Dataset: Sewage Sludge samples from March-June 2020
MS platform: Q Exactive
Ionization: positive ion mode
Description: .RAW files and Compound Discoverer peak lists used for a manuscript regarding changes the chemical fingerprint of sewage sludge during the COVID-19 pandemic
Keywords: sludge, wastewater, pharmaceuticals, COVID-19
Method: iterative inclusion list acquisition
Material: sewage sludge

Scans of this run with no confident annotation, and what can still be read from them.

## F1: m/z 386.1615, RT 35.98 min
[91.055,100%] C7H7+,[138.069,4%]
[233.142,4%],[274.735,5%]
[345.135,11%],[386.163,28%] precursor
ID: C22H20N5O2+; most likely C22H19N5O2 as [M+H]+. No structure assigned. Confidence 0.74.
Possible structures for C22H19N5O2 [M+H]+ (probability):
  N#CCCN(Cc1ccccc1)c1ccc(N=Nc2ccc([N+](=O)[O-])cc2)cc1 (36%)
  N#CCCN(Cc1ccccc1)c1cccc(N=Nc2ccc([N+](=O)[O-])cc2)c1 (7%)
  none of these (57%)

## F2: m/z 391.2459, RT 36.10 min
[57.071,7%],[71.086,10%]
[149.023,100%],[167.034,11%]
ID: Ranked ion formulas (unconfirmed): C21H36NaO5+ (76% of fragment height). Small ions: 149.023 C8H5O3+, 71.086 C5H11+.

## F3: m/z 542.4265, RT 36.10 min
[57.071,26%] C4H9+,[71.086,33%] C5H11+
[73.065,7%] C4H9O+,[75.928,9%]
[81.954,8%],[85.102,20%] C6H13+
[89.060,100%] C4H9O2+,[133.086,39%] C6H13O3+
[468.976,9%],[525.399,38%]
[542.427,31%] precursor
ID: Tentatively CCCCCCCCCCCOCCOCCOCCOCCOCCOCCOCCOCCO or a related isomer (C27H56O9, [M+NH4]+). Likely class: Organooxygen compounds. Confidence 0.52.
Possible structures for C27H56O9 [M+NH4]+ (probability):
  CCCCCCCCCCCOCCOCCOCCOCCOCCOCCOCCOCCO (35%)
  none of these (65%)
